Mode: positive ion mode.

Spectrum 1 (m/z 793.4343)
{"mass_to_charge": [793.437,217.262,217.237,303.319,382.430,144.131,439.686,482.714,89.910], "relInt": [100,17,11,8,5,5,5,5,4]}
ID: Ion formula probably C40H66NaO14+. This ion alone may not settle the call. RT 9.3 min.

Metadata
Source given for the study: environmental samples
Instrument: Q Exactive HF
Study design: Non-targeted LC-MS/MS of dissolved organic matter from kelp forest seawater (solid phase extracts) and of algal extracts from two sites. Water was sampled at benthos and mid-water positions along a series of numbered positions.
Preparation in this study: Seawater extracted on PPL solid phase cartridges; algal tissue extracts; LC-MS/MS on Q Exactive HF.
Sample: water position: Mid_water; extract: PPL solid phase extraction; setting: kelp forest site 2; material: seawater dissolved organic matter
Data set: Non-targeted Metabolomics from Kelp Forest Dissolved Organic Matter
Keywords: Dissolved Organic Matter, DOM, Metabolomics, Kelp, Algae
